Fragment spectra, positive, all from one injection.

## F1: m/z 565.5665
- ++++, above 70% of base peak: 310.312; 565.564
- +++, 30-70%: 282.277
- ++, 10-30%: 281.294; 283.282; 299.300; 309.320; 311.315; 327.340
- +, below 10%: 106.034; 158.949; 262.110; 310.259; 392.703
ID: Likely N-[2-(hexadecanoylamino)ethyl]octadecanamide, CCCCCCCCCCCCCCCCCC(=O)NCCNC(=O)CCCCCCCCCCCCCCC or a close isomer (C36H72N2O2, [M+H]+). Likely class: Fatty Acyls. A better scan would help confirm this. (p = 0.74). RT 8.7 min.
Candidates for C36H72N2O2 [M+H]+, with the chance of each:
  N-[2-(hexadecanoylamino)ethyl]octadecanamide, CCCCCCCCCCCCCCCCCC(=O)NCCNC(=O)CCCCCCCCCCCCCCC (0.74)
  not listed (0.26)
Annotated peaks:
  281.294 C18H37N2+
  282.277 C18H36NO+
  310.312 C20H40NO+
  327.340 C20H43N2O+
  565.564 C36H73N2O2+ (precursor)

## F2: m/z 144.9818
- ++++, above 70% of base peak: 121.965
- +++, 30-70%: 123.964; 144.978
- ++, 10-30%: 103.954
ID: Likely inorganic or metal-containing ion. (p = 0.80). RT 8.7 min.

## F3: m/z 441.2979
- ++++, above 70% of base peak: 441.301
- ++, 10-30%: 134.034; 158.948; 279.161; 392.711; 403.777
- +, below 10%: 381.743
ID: Best ion formula, uncertain: C26H42NaO4+. Another ion of the same compound would help confirm this. RT 8.7 min.

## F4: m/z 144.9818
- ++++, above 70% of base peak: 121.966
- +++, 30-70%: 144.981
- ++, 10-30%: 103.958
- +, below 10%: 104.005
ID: Best ion formula, uncertain: C5H2N2NaS+. A better scan would help confirm this. Much of the strong signal is not assigned to this ion. RT 8.7 min.

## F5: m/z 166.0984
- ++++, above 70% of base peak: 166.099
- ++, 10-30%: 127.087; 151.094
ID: Best ion formula, uncertain: C8H12N3O+. A better scan would help confirm this. RT 8.8 min.

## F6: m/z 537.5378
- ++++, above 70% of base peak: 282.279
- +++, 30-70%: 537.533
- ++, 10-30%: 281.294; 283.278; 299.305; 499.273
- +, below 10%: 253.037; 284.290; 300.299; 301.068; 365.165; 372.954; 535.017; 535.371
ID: Best ion formula, uncertain: C34H69N2O2+. (p = 0.59). RT 8.8 min.
Candidates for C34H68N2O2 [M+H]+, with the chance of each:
  N-[2-(hexadecanoylamino)ethyl]hexadecanamide, CCCCCCCCCCCCCCCC(=O)NCCNC(=O)CCCCCCCCCCCCCCC (0.38)
  not listed (0.62)
Annotated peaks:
  281.294 C18H37N2+
  282.279 C18H36NO+
  299.305 C18H39N2O+
  537.533 C34H69N2O2+ (precursor)

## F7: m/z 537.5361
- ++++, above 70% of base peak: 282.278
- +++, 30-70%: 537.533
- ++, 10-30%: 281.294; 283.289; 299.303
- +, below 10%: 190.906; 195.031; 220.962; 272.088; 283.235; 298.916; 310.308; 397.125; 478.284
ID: [M+H]+ of C34H68N2O2; a weak lead is N-[2-(hexadecanoylamino)ethyl]hexadecanamide, CCCCCCCCCCCCCCCC(=O)NCCNC(=O)CCCCCCCCCCCCCCC or something close to it. Likely class: Fatty Acyls. (p = 0.65). RT 8.8 min.
Candidates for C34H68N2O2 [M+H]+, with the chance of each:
  N-[2-(hexadecanoylamino)ethyl]hexadecanamide, CCCCCCCCCCCCCCCC(=O)NCCNC(=O)CCCCCCCCCCCCCCC (0.65)
  not listed (0.35)
Annotated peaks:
  281.294 C18H37N2+
  282.278 C18H36NO+
  299.303 C18H39N2O+
  310.308 C20H40NO+
  537.533 C34H69N2O2+ (precursor)

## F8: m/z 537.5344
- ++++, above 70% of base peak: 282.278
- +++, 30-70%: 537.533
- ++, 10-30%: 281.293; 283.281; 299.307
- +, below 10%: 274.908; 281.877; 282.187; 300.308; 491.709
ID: [M+H]+ of C34H68N2O2; a weak lead is N-[2-(hexadecanoylamino)ethyl]hexadecanamide, CCCCCCCCCCCCCCCC(=O)NCCNC(=O)CCCCCCCCCCCCCCC or something close to it. Likely class: Fatty Acyls. A better scan would help confirm this. (p = 0.59). RT 8.9 min.
Candidates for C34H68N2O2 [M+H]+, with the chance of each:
  N-[2-(hexadecanoylamino)ethyl]hexadecanamide, CCCCCCCCCCCCCCCC(=O)NCCNC(=O)CCCCCCCCCCCCCCC (0.59)
  not listed (0.41)
Annotated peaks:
  281.293 C18H37N2+
  282.278 C18H36NO+
  299.307 C18H39N2O+
  537.533 C34H69N2O2+ (precursor)

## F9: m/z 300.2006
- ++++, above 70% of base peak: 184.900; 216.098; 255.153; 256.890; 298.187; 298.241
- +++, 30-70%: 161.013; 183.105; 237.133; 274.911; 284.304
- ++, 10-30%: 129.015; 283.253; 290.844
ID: Best ion formula, uncertain: C12H30NO7+. A better scan would help confirm this. Much of the strong signal is not assigned to this ion. RT 8.9 min.

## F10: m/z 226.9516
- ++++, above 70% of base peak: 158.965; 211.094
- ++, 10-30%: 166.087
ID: Reads as salt cluster ion (C3H3O6Na4+). A better scan would help confirm this. (p = 0.95). RT 8.9 min.

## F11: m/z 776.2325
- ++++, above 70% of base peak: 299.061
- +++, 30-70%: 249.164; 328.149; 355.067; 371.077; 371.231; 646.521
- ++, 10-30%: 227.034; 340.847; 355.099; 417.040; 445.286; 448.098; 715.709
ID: Likely siloxane background ion. A better scan would help confirm this. (p = 0.93). RT 9.0 min.

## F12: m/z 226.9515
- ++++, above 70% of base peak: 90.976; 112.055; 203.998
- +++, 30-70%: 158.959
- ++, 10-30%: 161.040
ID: Reads as salt cluster ion (C3HO4F3Na3+). A better scan would help confirm this. (p = 0.95). RT 9.0 min.

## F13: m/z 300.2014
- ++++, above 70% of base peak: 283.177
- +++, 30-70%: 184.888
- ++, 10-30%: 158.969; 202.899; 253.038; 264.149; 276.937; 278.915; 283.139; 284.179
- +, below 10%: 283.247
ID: Best ion formula, uncertain: C12H30NO7+. A better scan would help confirm this. Much of the strong signal is not assigned to this ion. RT 9.1 min.

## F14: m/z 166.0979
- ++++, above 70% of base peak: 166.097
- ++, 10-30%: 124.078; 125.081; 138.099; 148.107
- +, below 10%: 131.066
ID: Best ion formula, uncertain: C8H12N3O+. A better scan would help confirm this. RT 9.1 min.

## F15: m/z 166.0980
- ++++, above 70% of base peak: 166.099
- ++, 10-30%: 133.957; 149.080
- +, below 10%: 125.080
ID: Best ion formula, uncertain: C8H12N3O+. A better scan would help confirm this. RT 9.2 min.

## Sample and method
Instrument: maXis
Study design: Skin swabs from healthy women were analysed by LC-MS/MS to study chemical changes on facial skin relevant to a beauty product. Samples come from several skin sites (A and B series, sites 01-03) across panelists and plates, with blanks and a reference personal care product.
Method: C18 reverse phase, ESI positive, maXis
Run type: blank
Title: Shiseido skin samples
Repository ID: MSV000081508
